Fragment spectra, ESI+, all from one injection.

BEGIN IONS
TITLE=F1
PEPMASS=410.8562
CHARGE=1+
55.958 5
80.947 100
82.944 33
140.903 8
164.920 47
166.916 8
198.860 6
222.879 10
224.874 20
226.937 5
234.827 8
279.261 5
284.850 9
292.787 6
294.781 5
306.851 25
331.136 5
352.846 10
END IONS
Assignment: Reads as inorganic or metal-containing ion. (p = 0.65). It comes off at 35 s.

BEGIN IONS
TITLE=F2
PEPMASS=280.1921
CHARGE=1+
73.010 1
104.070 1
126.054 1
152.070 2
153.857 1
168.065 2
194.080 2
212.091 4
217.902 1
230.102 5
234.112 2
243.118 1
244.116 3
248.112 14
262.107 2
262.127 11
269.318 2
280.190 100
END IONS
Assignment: Fragments with one fitting formula: 152.070 C8H10NO2+, 104.070 C4H10NO2+. No confident formula. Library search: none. It comes off at 47 s.

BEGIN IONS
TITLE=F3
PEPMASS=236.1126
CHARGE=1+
98.060 28 C5H8NO+ (loss of C4H10O5)
126.054 26 C6H8NO2+ (loss of C3H10O4)
138.053 27 C7H8NO2+ (loss of C2H10O4)
141.053 20 C7H9O3+ (loss of C2H9NO3)
148.096 20 C6H14NO3+ (loss of C3H4O3)
158.080 36 C7H12NO3+ (loss of C2H6O3)
176.070 28
176.091 47 C7H14NO4+ (loss of C2H4O2)
186.075 25 C8H12NO4+ (loss of CH6O2)
186.110 22
194.080 26
194.100 21
204.086 41 C8H14NO5+ (loss of CH4O)
204.122 100
218.079 33
218.101 55 C9H16NO5+ (loss of H2O)
218.117 35
224.060 27
END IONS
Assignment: Best ion formula, uncertain: C9H18NO6+. This scan alone may not settle the call. (p = 0.85). It comes off at 52 s.

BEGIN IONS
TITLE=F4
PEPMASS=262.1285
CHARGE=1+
74.059 11 C3H8NO+ (loss of C8H12O5)
84.044 5 C4H6NO+ (loss of C7H14O5)
104.070 7 C4H10NO2+ (loss of C7H10O4)
140.070 5 C7H10NO2+ (loss of C4H10O4)
152.071 7 C8H10NO2+ (loss of C3H10O4)
166.086 9 C9H12NO2+ (loss of C2H8O4)
184.096 23 C9H14NO3+ (loss of C2H6O3)
188.092 4
194.082 6
212.092 9
216.102 8
226.107 12 C11H16NO4+ (loss of 2 H2O)
230.103 9
234.077 6
234.113 5
244.097 8
244.116 53 C11H18NO5+ (loss of H2O)
262.127 100 C11H20NO6+ (precursor)
END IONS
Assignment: Tentatively Mycosporine serinol, COC1=C(NC(CO)CO)CC(O)(CO)CC1=O or a related isomer (C11H19NO6, [M+H]+). (p = 0.69). It comes off at 65 s.
Possible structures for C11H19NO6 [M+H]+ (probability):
- 0.16 Mycosporine serinol, COC1=C(NC(CO)CO)CC(O)(CO)CC1=O
- 0.84 something else

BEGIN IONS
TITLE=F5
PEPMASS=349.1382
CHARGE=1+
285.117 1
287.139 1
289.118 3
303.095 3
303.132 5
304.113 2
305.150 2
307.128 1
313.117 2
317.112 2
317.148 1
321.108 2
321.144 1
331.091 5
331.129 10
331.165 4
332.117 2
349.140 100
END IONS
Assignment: Neutral losses: CH4O to 317.112, 2 H2O to 313.117, CH2O2 to 303.132, C2H6O to 303.095. No confident formula. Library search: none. It comes off at 116 s.

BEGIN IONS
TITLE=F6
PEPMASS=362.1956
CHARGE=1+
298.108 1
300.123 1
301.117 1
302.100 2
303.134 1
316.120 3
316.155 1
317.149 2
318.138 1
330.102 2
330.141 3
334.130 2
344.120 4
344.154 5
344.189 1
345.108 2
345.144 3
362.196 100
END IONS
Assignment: Best ion formula, uncertain: C20H28NO5+. Another ion of the same compound would help confirm this. It comes off at 170 s.

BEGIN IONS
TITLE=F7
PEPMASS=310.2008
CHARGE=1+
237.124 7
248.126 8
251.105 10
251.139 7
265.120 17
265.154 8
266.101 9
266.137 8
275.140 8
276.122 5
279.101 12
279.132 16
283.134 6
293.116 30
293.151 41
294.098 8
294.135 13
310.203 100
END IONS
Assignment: No confident formula. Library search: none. It comes off at 173 s.

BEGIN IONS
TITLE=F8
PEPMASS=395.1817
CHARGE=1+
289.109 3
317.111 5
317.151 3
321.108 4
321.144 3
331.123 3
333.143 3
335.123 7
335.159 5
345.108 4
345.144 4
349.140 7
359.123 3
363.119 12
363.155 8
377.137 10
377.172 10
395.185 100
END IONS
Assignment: Neutral losses: CH4O to 363.155, C2H4O2 to 335.159. No confident formula. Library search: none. It comes off at 215 s.

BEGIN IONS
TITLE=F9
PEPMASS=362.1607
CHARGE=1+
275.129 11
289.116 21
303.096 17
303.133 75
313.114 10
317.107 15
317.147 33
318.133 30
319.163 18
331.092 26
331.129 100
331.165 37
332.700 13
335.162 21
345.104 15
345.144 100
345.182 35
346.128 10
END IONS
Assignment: Reads as metal adduct ion. (p = 0.63). It comes off at 220 s.

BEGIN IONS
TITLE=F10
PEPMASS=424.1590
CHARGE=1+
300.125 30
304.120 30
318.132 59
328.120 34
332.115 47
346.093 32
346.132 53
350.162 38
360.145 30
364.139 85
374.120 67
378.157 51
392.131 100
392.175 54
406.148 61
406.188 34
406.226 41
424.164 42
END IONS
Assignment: Best ion formula, uncertain: C20H26NO9+. Another ion of the same compound would help confirm this. It comes off at 248 s.

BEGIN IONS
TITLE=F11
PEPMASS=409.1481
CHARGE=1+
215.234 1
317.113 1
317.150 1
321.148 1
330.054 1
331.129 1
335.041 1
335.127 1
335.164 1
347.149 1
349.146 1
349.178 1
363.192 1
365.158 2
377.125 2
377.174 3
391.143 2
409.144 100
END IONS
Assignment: Neutral losses: CO2 to 365.158. No confident formula. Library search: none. It comes off at 325 s.

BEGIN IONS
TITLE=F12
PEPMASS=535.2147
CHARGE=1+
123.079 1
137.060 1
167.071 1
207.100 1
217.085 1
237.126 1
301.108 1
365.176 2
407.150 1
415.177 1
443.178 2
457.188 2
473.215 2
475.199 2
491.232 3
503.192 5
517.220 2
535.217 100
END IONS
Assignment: Fragments with one fitting formula: 137.060 C8H9O2+. No confident formula. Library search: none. It comes off at 438 s.

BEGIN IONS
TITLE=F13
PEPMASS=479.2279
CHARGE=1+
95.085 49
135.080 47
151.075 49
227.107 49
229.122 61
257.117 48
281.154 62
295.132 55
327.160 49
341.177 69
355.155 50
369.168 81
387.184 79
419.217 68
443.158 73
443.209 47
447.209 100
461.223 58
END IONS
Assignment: Best ion formula, uncertain: C25H35O9+. Another ion of the same compound would help confirm this. It comes off at 511 s.

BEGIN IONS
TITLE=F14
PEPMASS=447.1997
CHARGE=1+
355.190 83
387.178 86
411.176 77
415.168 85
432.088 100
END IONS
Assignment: Best ion formula, uncertain: C24H31O8+. It comes off at 530 s.

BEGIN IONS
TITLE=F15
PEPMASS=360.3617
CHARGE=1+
91.054 4 C7H7+
268.299 10 C18H38N+ (loss of C7H8)
328.189 1
360.361 100 C25H46N+ (precursor)
END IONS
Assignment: Tentatively Cetalkonium, CCCCCCCCCCCCCCCC[N+](C)(C)Cc1ccccc1 or a related isomer (C25H46N, [M]+). Class: Benzene and substituted derivatives. (p = 0.60). It comes off at 582 s.
Possible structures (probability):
- 0.60 Cetalkonium, CCCCCCCCCCCCCCCC[N+](C)(C)Cc1ccccc1 as [M]+
- 0.06 N-benzyl-7-methyl-N-(7-methyloctyl)octan-1-amine, CC(C)CCCCCCN(CCCCCCC(C)C)Cc1ccccc1 as [M+H]+
- 0.04 N-benzyl-N-methylheptadecan-1-amine, CCCCCCCCCCCCCCCCCN(C)Cc1ccccc1 as [M+H]+
- 0.30 something else

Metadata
Source given for the study: environmental samples
Mass spectrometer: Q Exactive
Setting: Eastern Tropical North Pacific, deep water (>500 m)
Material: deep seawater dissolved organic matter
Project: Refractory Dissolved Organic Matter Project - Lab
Keywords: dissolved organic matter
MassIVE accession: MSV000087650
